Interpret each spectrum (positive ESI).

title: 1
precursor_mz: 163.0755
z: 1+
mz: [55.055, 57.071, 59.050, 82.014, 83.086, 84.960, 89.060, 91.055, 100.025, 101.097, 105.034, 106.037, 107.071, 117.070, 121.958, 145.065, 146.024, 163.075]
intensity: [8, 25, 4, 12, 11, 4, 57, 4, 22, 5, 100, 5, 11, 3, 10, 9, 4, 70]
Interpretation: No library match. No formula scored well. Low-mass fragments fit 89.060 C4H9O2+. Commonly read as 89.060 (polyethylene glycol unit), though other structures fit. tR 70.0 min.

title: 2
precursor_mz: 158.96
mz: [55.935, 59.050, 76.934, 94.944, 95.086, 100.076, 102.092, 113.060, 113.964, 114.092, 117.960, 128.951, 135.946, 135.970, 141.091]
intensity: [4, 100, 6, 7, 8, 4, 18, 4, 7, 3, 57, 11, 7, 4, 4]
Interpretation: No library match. No formula scored well. tR 68.0 min.

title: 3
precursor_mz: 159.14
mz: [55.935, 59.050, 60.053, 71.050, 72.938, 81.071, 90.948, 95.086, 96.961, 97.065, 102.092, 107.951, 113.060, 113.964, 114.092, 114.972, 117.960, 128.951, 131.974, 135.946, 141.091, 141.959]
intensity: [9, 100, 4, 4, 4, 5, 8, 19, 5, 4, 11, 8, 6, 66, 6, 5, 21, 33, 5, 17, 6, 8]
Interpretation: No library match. No formula scored well. tR 70.0 min.

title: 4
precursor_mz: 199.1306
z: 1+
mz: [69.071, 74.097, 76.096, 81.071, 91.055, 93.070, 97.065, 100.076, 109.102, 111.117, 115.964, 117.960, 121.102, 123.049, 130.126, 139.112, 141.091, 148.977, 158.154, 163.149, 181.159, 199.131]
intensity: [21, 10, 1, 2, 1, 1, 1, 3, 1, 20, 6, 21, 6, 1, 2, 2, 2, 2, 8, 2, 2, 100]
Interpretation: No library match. No formula scored well. Low-mass fragments fit 141.091 C8H13O2+. tR 65.6 min.

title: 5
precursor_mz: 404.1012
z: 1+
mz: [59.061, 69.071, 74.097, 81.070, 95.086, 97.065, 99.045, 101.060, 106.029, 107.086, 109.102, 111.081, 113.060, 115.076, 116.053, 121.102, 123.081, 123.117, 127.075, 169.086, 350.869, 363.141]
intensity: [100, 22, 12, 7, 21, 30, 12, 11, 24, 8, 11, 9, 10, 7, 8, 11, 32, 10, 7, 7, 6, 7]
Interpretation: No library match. No formula scored well. Low-mass fragments fit 127.075 C7H11O2+, 123.117 C9H15+, 123.081 C8H11O+, 121.102 C9H13+, 115.076 C6H11O2+, 113.060 C6H9O2+, 111.081 C7H11O+, 109.102 C8H13+, 107.086 C8H11+, 101.060 C5H9O2+, 99.045 C5H7O2+, 97.065 C6H9O+, 95.086 C7H11+, 81.070 C6H9+. tR 67.2 min.

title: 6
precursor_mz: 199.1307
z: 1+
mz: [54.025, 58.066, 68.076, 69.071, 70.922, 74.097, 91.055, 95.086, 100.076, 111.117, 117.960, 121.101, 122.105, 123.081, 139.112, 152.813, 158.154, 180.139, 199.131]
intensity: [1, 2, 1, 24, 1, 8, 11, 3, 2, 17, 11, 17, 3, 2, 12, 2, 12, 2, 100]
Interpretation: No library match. No formula scored well. Low-mass fragments fit 123.081 C8H11O+. tR 66.3 min.

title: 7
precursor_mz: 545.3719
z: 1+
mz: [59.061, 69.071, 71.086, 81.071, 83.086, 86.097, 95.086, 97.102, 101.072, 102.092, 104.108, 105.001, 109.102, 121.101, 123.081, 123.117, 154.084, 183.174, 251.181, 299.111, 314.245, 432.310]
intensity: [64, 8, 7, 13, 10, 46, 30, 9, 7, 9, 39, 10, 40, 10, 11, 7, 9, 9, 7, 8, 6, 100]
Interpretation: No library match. No formula scored well. Low-mass fragments fit 123.117 C9H15+, 123.081 C8H11O+, 121.101 C9H13+, 109.102 C8H13+, 104.108 C5H14NO+, 102.092 C5H12NO+, 101.072 C4H9N2O+, 86.097 C5H12N+. Commonly read as 104.108 (choline), 86.097 (leucine or isoleucine immonium), though other structures fit. tR 67.2 min.

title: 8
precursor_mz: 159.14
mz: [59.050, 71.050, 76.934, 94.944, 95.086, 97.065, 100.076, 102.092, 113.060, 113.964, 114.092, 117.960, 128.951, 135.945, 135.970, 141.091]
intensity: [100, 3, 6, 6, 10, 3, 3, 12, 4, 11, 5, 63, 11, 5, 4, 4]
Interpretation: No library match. No formula scored well. tR 67.9 min.

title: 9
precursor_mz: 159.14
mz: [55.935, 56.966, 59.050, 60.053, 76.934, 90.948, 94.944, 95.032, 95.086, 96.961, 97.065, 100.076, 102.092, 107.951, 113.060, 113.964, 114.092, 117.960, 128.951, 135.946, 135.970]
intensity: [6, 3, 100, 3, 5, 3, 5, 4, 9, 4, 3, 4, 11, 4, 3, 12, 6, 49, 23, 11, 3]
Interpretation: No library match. No formula scored well. tR 68.3 min.

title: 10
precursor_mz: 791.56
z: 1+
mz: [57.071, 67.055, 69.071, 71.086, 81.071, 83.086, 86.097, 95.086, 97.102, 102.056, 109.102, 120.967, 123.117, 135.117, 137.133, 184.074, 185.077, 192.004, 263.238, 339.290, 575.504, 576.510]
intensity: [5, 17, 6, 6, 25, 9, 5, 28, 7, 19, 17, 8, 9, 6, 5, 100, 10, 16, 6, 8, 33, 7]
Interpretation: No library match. No formula scored well. Low-mass fragments fit 137.133 C10H17+, 135.117 C10H15+, 123.117 C9H15+, 109.102 C8H13+, 102.056 C4H8NO2+, 95.086 C7H11+. tR 67.4 min.

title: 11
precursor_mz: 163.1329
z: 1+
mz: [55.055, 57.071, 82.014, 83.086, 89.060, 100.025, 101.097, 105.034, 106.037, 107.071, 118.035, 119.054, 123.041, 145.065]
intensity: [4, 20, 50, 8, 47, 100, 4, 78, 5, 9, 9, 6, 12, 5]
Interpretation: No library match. No formula scored well. Low-mass fragments fit 107.071 C4H11O3+, 89.060 C4H9O2+. Commonly read as 89.060 (polyethylene glycol unit), though other structures fit. tR 68.6 min.

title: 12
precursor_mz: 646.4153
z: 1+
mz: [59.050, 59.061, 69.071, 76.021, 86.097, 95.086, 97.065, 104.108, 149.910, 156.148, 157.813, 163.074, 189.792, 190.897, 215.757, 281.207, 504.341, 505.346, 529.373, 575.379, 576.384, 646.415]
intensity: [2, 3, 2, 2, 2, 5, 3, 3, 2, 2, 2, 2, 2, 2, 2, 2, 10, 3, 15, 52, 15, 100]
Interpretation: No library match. No formula scored well. Low-mass fragments fit 104.108 C5H14NO+, 95.086 C7H11+. tR 67.0 min.

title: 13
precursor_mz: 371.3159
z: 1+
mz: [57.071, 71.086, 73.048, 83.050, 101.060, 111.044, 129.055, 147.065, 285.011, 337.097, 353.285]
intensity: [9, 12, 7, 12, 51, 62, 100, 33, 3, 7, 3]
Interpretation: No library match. No formula scored well. Low-mass fragments fit 147.065 C6H11O4+, 129.055 C6H9O3+, 111.044 C6H7O2+, 101.060 C5H9O2+. tR 64.3 min.

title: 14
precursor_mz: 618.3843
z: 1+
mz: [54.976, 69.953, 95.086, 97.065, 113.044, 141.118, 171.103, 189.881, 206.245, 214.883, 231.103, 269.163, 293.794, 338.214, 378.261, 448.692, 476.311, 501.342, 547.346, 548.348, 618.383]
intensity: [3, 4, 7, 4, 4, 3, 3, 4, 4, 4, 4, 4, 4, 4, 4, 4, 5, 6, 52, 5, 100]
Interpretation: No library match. No formula scored well. Low-mass fragments fit 97.065 C6H9O+, 95.086 C7H11+. tR 64.3 min.

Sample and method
Source: Aspergillus terreus
Mass spectrometer: Q Exactive
Project: FAC-MS A terreus
Accession: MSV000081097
